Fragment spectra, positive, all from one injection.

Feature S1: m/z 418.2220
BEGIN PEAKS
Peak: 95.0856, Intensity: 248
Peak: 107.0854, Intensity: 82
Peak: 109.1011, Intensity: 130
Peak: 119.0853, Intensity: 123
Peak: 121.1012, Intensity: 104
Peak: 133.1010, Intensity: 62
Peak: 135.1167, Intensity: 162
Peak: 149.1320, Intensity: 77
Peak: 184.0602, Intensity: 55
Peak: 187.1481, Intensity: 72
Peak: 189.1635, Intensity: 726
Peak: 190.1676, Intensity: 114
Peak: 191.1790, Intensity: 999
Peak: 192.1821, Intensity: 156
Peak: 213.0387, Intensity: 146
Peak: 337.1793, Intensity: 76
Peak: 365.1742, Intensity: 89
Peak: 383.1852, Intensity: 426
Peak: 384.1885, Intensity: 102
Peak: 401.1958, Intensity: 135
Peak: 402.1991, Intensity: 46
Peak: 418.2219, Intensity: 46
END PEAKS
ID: Ion formula probably C23H32NO6+. RT = 490 s.
Peaks:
  418.2219 = C23H32NO6+ precursor
  401.1958 = C23H29O6+ loss of NH3
  383.1852 = C23H27O5+ loss of H2O + NH3
  365.1742 = C23H25O4+ loss of 2 H2O + NH3
  337.1793 = C22H25O3+ loss of CH7NO3
  213.0387 = C9H9O6+
  189.1635 = C14H21+
  187.1481 = C14H19+
  184.0602 = C8H10NO4+
  149.1320 = C11H17+
  133.1010 = C10H13+
  119.0853 = C9H11+
  109.1011 = C8H13+
  107.0854 = C8H11+
  95.0856 = C7H11+

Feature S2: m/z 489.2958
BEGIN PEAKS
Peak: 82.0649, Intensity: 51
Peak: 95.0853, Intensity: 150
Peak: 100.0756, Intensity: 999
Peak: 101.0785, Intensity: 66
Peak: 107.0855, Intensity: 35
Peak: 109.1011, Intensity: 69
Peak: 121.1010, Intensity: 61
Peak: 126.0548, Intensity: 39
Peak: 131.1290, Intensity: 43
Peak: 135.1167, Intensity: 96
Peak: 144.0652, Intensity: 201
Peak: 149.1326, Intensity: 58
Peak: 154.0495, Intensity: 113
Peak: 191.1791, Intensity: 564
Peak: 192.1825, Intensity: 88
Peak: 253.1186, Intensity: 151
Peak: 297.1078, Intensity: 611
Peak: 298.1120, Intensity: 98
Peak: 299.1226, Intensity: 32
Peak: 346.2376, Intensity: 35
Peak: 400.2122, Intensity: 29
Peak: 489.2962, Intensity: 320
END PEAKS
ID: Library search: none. Tentative formulas, best first: C27H41N2O6+, score 0.26. Fragments with one fitting formula: 149.1326 C11H17+, 144.0652 C6H10NO3+, 109.1011 C8H13+, 95.0853 C7H11+, 82.0649 C5H8N+. RT = 483 s

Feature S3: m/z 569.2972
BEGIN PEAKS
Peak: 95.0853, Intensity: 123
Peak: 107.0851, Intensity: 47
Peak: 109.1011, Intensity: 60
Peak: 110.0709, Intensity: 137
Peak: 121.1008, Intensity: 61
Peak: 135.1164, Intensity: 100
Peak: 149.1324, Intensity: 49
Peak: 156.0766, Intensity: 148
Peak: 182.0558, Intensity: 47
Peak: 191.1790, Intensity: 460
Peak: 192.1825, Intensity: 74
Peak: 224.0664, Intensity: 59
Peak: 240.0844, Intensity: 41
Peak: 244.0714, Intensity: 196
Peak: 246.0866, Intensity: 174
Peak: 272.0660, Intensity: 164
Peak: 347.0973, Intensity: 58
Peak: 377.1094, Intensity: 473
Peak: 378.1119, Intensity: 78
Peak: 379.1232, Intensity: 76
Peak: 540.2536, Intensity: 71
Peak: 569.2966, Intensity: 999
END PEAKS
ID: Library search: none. No formula scored well. Fragments with one fitting formula: 149.1324 C11H17+, 109.1011 C8H13+, 107.0851 C8H11+, 95.0853 C7H11+. RT = 482 s

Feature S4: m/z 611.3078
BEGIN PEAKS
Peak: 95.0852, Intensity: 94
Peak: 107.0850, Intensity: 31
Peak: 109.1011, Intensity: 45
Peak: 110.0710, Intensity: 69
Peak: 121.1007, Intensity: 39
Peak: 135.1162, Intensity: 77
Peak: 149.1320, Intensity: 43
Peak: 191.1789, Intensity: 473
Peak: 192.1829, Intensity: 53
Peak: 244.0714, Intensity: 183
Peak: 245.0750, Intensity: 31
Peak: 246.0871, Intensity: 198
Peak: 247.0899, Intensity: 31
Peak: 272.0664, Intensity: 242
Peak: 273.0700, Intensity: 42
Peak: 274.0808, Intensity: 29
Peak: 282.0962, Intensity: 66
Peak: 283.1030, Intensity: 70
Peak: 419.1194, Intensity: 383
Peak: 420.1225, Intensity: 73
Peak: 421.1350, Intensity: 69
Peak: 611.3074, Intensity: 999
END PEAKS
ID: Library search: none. No formula scored well. Fragments with one fitting formula: 149.1320 C11H17+, 109.1011 C8H13+, 95.0852 C7H11+. RT = 482 s

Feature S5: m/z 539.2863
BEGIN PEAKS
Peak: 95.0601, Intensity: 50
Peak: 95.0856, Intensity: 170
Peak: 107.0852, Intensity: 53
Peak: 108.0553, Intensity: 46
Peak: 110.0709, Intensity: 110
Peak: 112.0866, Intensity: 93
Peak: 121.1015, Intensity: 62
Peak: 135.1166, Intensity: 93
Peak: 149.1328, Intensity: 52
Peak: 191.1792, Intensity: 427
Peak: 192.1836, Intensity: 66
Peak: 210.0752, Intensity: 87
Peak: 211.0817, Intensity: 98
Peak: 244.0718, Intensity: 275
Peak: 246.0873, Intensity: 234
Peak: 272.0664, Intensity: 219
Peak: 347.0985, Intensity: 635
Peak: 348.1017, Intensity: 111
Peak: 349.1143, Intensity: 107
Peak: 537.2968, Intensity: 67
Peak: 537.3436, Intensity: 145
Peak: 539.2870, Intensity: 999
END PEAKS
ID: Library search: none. Tentative formulas, best first: C29H39N4O6+, score 0.14. Fragments with one fitting formula: 149.1328 C11H17+, 107.0852 C8H11+, 95.0856 C7H11+, 95.0601 C5H7N2+. RT = 485 s

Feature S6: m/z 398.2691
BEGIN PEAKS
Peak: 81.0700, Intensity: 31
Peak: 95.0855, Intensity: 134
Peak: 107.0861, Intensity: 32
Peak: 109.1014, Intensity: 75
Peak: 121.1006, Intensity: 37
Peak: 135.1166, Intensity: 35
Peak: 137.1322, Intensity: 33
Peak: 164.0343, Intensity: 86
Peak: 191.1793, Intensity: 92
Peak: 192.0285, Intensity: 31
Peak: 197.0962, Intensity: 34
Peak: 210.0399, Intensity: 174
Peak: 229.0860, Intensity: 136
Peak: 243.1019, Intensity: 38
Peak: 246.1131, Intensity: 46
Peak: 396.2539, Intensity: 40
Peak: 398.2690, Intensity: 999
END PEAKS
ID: Ion formula probably C25H36NO3+. RT = 484 s.
Peaks:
  398.2690 = C25H36NO3+ precursor
  246.1131 = C14H16NO3+
  243.1019 = C15H15O3+
  229.0860 = C14H13O3+
  197.0962 = C14H13O+
  164.0343 = C8H6NO3+
  137.1322 = C10H17+
  109.1014 = C8H13+
  107.0861 = C8H11+
  95.0855 = C7H11+
  81.0700 = C6H9+
Ranked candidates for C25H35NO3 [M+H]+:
  CC12CCCC1C1CCC3CC(Oc4ccc([N+](=O)[O-])cc4)CCC3(C)C1CC2 4%
  CC12CCC3C(CCC4CCCCC43C)C1CC(Oc1ccc([N+](=O)[O-])cc1)C2 3%
  CC12CCCCC1CCC1C2CCC2(C)C(Oc3ccc([N+](=O)[O-])cc3)CCC12 3%
  not listed 90%

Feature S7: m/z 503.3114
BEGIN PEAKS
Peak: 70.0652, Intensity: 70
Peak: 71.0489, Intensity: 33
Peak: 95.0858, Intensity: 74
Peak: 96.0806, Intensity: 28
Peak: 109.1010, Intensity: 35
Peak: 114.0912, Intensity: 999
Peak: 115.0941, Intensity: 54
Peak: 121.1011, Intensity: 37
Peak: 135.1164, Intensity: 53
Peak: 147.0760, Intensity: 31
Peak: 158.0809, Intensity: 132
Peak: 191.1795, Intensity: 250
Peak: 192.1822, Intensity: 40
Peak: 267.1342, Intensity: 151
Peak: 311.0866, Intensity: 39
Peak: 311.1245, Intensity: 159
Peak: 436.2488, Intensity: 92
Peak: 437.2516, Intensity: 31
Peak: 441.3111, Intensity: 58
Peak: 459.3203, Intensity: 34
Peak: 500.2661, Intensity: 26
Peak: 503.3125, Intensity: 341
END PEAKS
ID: Ion formula probably C28H43N2O6+. RT = 488 s.
Peaks:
  503.3125 = C28H43N2O6+ precursor
  441.3111 = C27H41N2O3+ loss of CH2O3
  436.2488 = C27H34NO4+ loss of CH9NO2
  311.1245 = C14H19N2O6+
  267.1342 = C13H19N2O4+
  158.0809 = C7H12NO3+
  114.0912 = C6H12NO+
  95.0858 = C7H11+
  70.0652 = C4H8N+

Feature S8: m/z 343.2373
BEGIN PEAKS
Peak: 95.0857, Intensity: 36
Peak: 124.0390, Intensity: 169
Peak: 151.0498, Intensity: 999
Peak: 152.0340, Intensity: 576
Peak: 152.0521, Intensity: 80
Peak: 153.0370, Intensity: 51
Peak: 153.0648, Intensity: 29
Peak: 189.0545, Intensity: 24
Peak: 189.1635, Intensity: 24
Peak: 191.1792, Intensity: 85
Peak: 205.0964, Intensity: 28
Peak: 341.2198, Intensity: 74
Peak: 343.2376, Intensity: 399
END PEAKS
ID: Ion formula probably C21H31N2O2+. RT = 479 s.
Peaks:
  343.2376 = C21H31N2O2+ precursor
  151.0498 = C7H7N2O2+
  124.0390 = C6H6NO2+
Ranked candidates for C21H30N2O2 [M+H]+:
  C=C1CCCC2C1(C)CCC(C)C2(C)CC1=C(N)C(=O)C=C(N)C1=O 29%
  not listed 71%

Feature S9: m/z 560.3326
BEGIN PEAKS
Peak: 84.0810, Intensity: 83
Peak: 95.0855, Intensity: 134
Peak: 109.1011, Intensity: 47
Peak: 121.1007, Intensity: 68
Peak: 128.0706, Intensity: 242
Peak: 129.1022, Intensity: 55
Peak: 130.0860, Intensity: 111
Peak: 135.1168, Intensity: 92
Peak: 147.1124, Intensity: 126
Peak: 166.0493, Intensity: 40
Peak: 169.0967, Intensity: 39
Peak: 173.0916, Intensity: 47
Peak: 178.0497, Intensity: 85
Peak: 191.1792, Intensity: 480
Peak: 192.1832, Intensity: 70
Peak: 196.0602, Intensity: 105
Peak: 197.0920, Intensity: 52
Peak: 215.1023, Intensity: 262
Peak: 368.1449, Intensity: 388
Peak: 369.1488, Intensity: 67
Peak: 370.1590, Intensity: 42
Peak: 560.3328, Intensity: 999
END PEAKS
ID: Ion formula probably C30H46N3O7+. RT = 481 s.
Peaks:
  560.3328 = C30H46N3O7+ precursor
  370.1590 = C16H24N3O7+
  368.1449 = C16H22N3O7+
  215.1023 = C9H15N2O4+
  197.0920 = C9H13N2O3+
  196.0602 = C9H10NO4+
  178.0497 = C9H8NO3+
  173.0916 = C7H13N2O3+
  169.0967 = C8H13N2O2+
  166.0493 = C8H8NO3+
  147.1124 = C6H15N2O2+
  130.0860 = C6H12NO2+
  129.1022 = C6H13N2O+
  128.0706 = C6H10NO2+
  109.1011 = C8H13+
  95.0855 = C7H11+
  84.0810 = C5H10N+

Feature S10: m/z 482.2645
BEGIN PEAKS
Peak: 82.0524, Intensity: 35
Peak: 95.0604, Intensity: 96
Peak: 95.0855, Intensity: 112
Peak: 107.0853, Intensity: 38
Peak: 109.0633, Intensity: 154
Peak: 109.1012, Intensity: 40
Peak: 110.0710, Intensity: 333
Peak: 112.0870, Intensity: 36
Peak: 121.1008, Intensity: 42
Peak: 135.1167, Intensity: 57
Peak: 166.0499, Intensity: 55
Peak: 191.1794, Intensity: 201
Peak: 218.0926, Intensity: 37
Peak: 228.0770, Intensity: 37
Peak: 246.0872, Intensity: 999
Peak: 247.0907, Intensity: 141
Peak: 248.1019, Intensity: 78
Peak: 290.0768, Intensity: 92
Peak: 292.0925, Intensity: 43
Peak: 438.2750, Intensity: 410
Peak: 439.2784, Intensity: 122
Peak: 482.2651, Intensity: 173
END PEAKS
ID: Ion formula probably C27H36N3O5+. RT = 486 s.
Peaks:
  482.2651 = C27H36N3O5+ precursor
  438.2750 = C26H36N3O3+ loss of CO2
  292.0925 = C13H14N3O5+
  290.0768 = C13H12N3O5+
  248.1019 = C12H14N3O3+
  246.0872 = C12H12N3O3+
  166.0499 = C8H8NO3+
  110.0710 = C5H8N3+
  109.1012 = C8H13+
  95.0855 = C7H11+
  95.0604 = C5H7N2+

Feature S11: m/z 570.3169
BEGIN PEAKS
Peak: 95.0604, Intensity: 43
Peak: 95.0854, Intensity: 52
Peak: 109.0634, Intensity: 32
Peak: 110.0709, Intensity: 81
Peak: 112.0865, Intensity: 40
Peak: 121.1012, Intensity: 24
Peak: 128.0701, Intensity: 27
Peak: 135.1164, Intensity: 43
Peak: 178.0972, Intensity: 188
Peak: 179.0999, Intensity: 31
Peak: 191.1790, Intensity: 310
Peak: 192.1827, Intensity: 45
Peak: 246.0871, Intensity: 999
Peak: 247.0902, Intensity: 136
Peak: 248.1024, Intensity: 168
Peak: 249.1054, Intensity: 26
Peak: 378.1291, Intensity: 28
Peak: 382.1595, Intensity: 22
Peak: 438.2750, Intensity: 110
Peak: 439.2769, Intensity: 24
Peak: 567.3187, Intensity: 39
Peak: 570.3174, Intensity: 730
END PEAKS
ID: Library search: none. No formula scored well. Neutral losses: C5H8O4 to 438.2750. Fragments with one fitting formula: 95.0854 C7H11+. RT = 490 s

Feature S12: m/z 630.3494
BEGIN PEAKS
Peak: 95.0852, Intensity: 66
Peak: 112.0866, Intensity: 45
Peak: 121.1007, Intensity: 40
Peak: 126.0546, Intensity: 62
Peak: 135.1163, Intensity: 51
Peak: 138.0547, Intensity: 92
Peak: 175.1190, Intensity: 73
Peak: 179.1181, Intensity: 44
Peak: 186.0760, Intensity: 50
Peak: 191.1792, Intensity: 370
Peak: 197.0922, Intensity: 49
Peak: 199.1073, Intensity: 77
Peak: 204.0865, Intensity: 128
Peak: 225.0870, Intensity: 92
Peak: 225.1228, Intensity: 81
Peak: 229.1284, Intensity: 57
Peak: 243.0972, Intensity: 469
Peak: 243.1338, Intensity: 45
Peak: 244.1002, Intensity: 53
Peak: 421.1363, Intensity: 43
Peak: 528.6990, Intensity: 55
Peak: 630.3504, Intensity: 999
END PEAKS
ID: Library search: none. No formula scored well. Fragments with one fitting formula: 95.0852 C7H11+. RT = 490 s

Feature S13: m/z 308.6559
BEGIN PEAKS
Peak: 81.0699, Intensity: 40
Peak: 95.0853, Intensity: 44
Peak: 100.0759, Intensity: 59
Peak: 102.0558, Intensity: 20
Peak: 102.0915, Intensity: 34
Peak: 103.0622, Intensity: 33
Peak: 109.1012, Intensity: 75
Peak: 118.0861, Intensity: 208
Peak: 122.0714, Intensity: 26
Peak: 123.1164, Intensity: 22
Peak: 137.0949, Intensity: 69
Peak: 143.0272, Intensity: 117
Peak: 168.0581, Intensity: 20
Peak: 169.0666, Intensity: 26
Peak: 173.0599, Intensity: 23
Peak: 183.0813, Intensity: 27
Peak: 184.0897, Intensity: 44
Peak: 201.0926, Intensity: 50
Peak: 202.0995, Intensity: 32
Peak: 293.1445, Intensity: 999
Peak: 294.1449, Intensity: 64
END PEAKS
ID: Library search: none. No formula scored well. RT = 487 s

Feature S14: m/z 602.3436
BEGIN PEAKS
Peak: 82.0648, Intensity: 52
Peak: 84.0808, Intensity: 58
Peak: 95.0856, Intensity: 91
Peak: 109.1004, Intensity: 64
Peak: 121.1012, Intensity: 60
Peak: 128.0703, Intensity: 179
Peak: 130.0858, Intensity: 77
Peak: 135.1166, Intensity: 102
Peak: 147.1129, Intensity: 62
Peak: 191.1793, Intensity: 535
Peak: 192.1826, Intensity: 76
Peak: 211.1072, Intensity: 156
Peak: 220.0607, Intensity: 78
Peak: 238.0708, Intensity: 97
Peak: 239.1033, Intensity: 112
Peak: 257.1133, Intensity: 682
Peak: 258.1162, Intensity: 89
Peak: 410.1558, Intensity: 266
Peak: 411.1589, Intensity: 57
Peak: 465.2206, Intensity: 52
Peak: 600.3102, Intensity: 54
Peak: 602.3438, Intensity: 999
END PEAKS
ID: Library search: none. No formula scored well. Fragments with one fitting formula: 95.0856 C7H11+, 84.0808 C5H10N+, 82.0648 C5H8N+. RT = 482 s

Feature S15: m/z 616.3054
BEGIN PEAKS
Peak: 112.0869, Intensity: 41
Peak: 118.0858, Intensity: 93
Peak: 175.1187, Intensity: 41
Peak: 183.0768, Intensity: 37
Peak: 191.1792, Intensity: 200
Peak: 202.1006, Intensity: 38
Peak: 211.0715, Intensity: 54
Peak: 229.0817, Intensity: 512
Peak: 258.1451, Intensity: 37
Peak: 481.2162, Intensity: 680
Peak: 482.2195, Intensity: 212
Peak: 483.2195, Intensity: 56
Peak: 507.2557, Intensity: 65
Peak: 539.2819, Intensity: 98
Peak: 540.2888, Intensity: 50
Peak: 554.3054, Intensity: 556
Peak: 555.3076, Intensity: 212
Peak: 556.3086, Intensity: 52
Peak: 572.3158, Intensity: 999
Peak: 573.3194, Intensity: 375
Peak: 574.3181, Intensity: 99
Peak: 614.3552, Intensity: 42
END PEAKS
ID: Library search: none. No formula scored well. Neutral losses: CO2 to 572.3158. Fragments with one fitting formula: 118.0858 C5H12NO2+. RT = 489 s

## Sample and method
Organism: Dactylospongia (sponge)
Preparation in this study: Freeze-dried sponge tissue extracted in dichloromethane-methanol 1:1, resuspended in methanol; C18 reversed-phase UPLC, Bruker ImpactII Qq-TOF, positive ESI, data-dependent MS/MS.
Study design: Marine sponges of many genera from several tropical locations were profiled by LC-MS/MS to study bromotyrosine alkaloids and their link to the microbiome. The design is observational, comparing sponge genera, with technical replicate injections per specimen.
Extract: dichloromethane-methanol (1:1)
Method: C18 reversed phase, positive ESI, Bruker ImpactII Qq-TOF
Material: frozen sponge tissue
Setting: Solomon Islands
Study: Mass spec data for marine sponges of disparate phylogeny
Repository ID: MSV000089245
